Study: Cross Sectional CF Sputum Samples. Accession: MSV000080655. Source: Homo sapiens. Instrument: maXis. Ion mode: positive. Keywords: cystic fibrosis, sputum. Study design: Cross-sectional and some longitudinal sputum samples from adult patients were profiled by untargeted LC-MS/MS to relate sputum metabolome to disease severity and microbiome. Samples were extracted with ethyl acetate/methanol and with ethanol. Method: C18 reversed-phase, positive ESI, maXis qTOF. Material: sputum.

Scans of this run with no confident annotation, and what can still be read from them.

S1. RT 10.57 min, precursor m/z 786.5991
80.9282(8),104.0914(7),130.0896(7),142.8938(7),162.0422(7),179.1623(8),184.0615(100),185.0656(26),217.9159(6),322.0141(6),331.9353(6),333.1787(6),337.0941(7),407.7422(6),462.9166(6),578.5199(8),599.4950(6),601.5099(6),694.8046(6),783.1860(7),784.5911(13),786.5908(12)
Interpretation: Best ion formula, uncertain: C44H85NO8P+.

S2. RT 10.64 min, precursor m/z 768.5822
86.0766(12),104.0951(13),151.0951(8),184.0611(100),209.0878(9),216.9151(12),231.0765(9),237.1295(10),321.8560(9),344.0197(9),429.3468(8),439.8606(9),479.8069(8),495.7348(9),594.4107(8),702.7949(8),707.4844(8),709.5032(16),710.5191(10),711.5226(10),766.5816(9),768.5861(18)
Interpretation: Best ion formula, uncertain: C44H81NO7P+. What was isolated is the M+2 isotope of that ion.

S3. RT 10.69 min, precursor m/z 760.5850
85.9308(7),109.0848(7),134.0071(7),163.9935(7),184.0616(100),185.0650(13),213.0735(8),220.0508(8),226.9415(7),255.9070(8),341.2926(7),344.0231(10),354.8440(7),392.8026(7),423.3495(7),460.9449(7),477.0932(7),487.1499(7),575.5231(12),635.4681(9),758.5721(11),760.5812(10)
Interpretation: Best ion formula, uncertain: C42H83NO8P+.
Peaks: 760.5812: C42H83NO8P+ (precursor); 635.4681: C34H68O8P+; 423.3495: C26H47O4+

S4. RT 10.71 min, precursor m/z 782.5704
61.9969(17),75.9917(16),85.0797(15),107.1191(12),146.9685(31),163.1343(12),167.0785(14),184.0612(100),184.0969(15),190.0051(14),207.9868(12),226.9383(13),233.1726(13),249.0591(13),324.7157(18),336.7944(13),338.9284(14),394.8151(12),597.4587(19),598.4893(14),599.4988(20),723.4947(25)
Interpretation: Best ion formula, uncertain: C44H81NO8P+. This scan alone may not settle the call.

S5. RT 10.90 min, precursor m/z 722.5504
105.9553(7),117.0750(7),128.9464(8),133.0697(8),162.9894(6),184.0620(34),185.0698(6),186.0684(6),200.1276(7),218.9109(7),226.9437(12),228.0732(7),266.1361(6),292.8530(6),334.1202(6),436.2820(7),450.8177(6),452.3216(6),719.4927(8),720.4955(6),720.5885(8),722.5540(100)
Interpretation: Best ion formula, uncertain: C40H77NNaO8+. Another ion of the same compound would help confirm this.

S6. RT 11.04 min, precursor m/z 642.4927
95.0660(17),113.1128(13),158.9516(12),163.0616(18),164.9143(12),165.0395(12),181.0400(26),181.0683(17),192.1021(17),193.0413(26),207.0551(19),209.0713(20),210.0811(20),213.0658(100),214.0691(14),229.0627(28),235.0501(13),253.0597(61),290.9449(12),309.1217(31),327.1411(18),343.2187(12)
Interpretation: Best ion formula, uncertain: C36H68NO8+. This scan alone may not settle the call. Some main peaks are unassigned, so the spectrum may be mixed.

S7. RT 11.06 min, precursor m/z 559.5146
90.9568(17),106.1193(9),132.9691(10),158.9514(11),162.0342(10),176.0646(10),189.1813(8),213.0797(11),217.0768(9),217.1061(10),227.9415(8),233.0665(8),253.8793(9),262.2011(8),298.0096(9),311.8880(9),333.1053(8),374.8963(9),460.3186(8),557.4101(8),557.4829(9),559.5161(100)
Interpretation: Best ion formula, uncertain: C34H68N2NaO2+. Another ion of the same compound would help confirm this.

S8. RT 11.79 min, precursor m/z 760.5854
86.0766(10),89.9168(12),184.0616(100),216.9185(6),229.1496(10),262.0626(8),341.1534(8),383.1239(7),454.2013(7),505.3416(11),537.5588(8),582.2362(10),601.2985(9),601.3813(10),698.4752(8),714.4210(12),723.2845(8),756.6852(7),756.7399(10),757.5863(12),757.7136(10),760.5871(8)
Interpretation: Best ion formula, uncertain: C42H83NO8P+.
Peaks: 760.5871: C42H83NO8P+ (precursor); 537.5588: C36H73O2+; 262.0626: C13H13NO3P+
